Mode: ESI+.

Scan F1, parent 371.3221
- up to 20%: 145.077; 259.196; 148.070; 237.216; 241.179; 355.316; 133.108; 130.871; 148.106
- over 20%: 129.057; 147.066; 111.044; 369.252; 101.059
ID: The ion is C22H43O4+. This scan alone may not settle the call. Much of the strong signal is not assigned to this ion. It comes off at 8.1 min.

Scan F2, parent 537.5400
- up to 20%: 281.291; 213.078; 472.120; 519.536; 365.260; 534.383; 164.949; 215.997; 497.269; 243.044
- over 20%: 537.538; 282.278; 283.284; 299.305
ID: The ion is C34H69N2O2+. This scan alone may not settle the call. It comes off at 8.5 min.

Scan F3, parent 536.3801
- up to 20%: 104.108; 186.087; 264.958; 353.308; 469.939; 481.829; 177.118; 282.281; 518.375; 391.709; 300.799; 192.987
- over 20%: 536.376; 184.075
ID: Ion formula probably C27H55NO7P+. This scan alone may not settle the call. It comes off at 6.5 min.

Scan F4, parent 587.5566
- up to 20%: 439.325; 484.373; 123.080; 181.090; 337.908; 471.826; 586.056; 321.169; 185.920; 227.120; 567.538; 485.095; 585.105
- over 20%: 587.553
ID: Ion formula probably C36H72N2NaO2+. This ion alone may not settle the call. It comes off at 7.6 min.

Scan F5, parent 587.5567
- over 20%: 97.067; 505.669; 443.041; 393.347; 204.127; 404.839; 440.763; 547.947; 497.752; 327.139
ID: The ion is C36H72N2NaO2+. This ion alone may not settle the call. It comes off at 7.7 min.

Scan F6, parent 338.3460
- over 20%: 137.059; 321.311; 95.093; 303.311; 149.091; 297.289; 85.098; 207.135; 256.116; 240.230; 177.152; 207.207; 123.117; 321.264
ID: Ion formula probably C22H44NO+. This scan alone may not settle the call. It comes off at 8.2 min.

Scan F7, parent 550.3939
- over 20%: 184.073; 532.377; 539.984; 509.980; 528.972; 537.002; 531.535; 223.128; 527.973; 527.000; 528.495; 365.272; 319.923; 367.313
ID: The ion is C28H57NO7P+. This scan alone may not settle the call. It comes off at 6.9 min.

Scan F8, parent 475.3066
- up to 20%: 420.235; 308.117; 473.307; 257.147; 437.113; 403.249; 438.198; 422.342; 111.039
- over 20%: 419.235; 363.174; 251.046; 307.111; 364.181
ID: Ion formula probably C28H44O4P+. (p = 0.59). It comes off at 7.4 min.
Possible structures for C28H43O4P [M+H]+ (probability): bis(2,4-ditert-butylphenyl) hydrogen phosphate, CC(C)(C)c1ccc(OP(=O)(O)Oc2ccc(C(C)(C)C)cc2C(C)(C)C)c(C(C)(C)C)c1 0.30; not listed 0.70
Fragment ions: 251.046 C12H12O4P+; 307.111 C16H20O4P+; 363.174 C20H28O4P+; 419.235 C24H36O4P+

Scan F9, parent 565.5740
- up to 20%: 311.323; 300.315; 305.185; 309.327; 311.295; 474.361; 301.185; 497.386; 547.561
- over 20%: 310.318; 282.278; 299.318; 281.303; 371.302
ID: The ion is C36H73N2O2+. This scan alone may not settle the call. It comes off at 8.2 min.

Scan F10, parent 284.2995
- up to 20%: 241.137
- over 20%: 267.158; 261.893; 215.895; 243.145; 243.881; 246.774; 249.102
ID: Ion formula probably C18H38NO+. This scan alone may not settle the call. Much of the strong signal is not assigned to this ion. It comes off at 7.7 min.

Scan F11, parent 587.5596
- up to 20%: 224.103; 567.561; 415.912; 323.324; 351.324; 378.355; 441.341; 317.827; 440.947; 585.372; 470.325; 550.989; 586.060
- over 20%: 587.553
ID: The ion is C36H72N2NaO2+. This ion alone may not settle the call. It comes off at 7.7 min.

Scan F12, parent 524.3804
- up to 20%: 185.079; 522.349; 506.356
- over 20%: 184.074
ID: The ion is C26H55NO7P+. This scan alone may not settle the call. (p = 0.95). It comes off at 6.6 min.

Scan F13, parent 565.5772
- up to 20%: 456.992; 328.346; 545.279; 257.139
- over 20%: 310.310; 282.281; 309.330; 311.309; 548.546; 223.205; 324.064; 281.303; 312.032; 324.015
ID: [M+H]+ of C36H72N2O2; a weak lead is N-[2-(hexadecanoylamino)ethyl]octadecanamide, CCCCCCCCCCCCCCCCCC(=O)NCCNC(=O)CCCCCCCCCCCCCCC or something close to it. This scan alone may not settle the call. (p = 0.65). It comes off at 8.2 min.
Possible structures for C36H72N2O2 [M+H]+ (probability): N-[2-(hexadecanoylamino)ethyl]octadecanamide, CCCCCCCCCCCCCCCCCC(=O)NCCNC(=O)CCCCCCCCCCCCCCC 0.65; not listed 0.35
Fragment ions: 223.205 C15H27O+; 282.281 C18H36NO+; 309.330 C20H41N2+; 310.310 C20H40NO+; 311.309 C19H39N2O+; 548.546 C36H70NO2+

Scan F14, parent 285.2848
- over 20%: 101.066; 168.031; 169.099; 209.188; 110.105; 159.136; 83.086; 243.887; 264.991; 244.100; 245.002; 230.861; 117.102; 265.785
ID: Small ions: 83.086 C6H11+. No confident formula. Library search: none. It comes off at 8.0 min.

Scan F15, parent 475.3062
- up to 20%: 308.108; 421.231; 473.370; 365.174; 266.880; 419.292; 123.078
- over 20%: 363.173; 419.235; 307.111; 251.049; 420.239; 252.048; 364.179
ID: Ion formula probably C28H44O4P+. (p = 0.59). It comes off at 7.4 min.
Possible structures for C28H43O4P [M+H]+ (probability): bis(2,4-ditert-butylphenyl) hydrogen phosphate, CC(C)(C)c1ccc(OP(=O)(O)Oc2ccc(C(C)(C)C)cc2C(C)(C)C)c(C(C)(C)C)c1 0.30; not listed 0.70
Fragment ions: 307.111 C16H20O4P+; 363.173 C20H28O4P+; 419.235 C24H36O4P+

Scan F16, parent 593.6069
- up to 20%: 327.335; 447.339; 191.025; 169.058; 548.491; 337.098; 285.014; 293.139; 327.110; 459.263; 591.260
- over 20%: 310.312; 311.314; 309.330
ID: Ion formula probably C38H77N2O2+. This scan alone may not settle the call. (p = 0.72). It comes off at 8.8 min.
Possible structures for C38H76N2O2 [M+H]+ (probability): CCCCCCCCCCCCCCCCCC(=O)NCCNC(=O)CCCCCCCCCCCCCCCCC 0.24; CC(C)CCCCCCCCCCCCCCC(=O)NCCNC(=O)CCCCCCCCCCCCCCC(C)C 0.09; not listed 0.67
Fragment ions: 309.330 C20H41N2+; 310.312 C20H40NO+; 327.335 C20H43N2O+

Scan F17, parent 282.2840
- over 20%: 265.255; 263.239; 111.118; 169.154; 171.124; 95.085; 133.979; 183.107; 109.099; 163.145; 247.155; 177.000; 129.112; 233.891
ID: Ion formula probably C18H36NO+. This scan alone may not settle the call. It comes off at 7.1 min.

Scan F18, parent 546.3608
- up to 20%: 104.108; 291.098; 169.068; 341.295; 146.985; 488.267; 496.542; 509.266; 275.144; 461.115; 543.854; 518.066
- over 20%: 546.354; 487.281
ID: A weak lead: LPC 18:0, C26H54NO7P, [M+Na]+. (p = 0.56). It comes off at 6.7 min.
Fragment ions: 104.108 C5H14NO+; 146.985 C4H4O4P+; 487.281 C23H45NaO7P+; 546.354 C26H54NNaO7P+ precursor

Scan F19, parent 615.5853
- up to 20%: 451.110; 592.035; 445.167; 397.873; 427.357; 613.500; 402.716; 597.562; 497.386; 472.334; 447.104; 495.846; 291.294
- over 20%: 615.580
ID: Ion formula probably C38H76N2NaO2+. This ion alone may not settle the call. It comes off at 8.8 min.

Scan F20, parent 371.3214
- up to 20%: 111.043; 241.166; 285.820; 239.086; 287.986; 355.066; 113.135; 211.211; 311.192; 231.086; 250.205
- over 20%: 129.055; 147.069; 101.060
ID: The ion is C22H43O4+. This scan alone may not settle the call. Much of the strong signal is not assigned to this ion. It comes off at 8.0 min.

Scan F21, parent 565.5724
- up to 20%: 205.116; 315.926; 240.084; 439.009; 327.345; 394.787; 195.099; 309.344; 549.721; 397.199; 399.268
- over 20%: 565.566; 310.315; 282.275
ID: The ion is C36H73N2O2+. This scan alone may not settle the call. Much of the strong signal is not assigned to this ion. It comes off at 8.7 min.

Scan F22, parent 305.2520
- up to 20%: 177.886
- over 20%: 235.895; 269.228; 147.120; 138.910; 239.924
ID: The ion is C20H33O2+. This scan alone may not settle the call. It comes off at 7.1 min.

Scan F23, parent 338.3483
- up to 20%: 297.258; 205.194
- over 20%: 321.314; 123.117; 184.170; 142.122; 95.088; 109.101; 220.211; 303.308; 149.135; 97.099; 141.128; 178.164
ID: Likely formula C22H43NO ([M+H]+, ion C22H44NO+). This scan alone may not settle the call. (p = 0.76). It comes off at 8.2 min.
Fragment ions: 109.101 C8H13+; 123.117 C9H15+; 141.128 C9H17O+; 142.122 C8H16NO+; 184.170 C11H22NO+; 303.308 C22H39+; 321.314 C22H41O+

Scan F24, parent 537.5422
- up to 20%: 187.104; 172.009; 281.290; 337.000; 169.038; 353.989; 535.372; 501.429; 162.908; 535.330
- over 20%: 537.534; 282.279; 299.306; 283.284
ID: [M+H]+ of C34H68N2O2; a weak lead is N-[2-(hexadecanoylamino)ethyl]hexadecanamide, CCCCCCCCCCCCCCCC(=O)NCCNC(=O)CCCCCCCCCCCCCCC or something close to it. Likely class: Fatty Acyls. This scan alone may not settle the call. (p = 0.53). It comes off at 8.5 min.
Possible structures for C34H68N2O2 [M+H]+ (probability): N-[2-(hexadecanoylamino)ethyl]hexadecanamide, CCCCCCCCCCCCCCCC(=O)NCCNC(=O)CCCCCCCCCCCCCCC 0.53; not listed 0.47
Fragment ions: 282.279 C18H36NO+; 299.306 C18H39N2O+; 537.534 C34H69N2O2+ precursor

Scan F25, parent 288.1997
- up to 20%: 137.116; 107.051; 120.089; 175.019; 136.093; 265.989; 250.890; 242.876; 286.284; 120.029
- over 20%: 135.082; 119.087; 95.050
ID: Ranked ion formulas (unconfirmed): C18H26NO2+ (48% of fragment height); C15H30NO2S+ (48% of fragment height). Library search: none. It comes off at 6.6 min.

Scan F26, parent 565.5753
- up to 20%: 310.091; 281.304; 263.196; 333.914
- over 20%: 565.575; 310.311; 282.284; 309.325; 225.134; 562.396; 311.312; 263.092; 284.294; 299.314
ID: The ion is C36H73N2O2+. This scan alone may not settle the call. It comes off at 8.8 min.

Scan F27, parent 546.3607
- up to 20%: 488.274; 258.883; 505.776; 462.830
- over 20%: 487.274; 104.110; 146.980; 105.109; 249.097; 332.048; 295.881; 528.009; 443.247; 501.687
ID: Ion formula probably C26H54NNaO7P+. It comes off at 6.8 min.

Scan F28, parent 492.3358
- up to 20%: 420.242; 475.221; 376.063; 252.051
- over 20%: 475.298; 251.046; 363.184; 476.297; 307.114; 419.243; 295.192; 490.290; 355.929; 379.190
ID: Ranked ion formulas (unconfirmed): C28H46NO6+ (51% of fragment height). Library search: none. It comes off at 7.4 min.

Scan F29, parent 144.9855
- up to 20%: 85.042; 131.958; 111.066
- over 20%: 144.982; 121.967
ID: Ion formula probably C5H2N2NaS+. This scan alone may not settle the call. Much of the strong signal is not assigned to this ion. It comes off at 8.7 min.

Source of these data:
Source: Homo sapiens
Acquired on: maXis
Preparation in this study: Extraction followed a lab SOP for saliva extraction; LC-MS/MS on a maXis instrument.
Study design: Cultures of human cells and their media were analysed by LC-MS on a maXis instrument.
Run details: method: maXis; material: cell culture
Data set: Human cell cultures
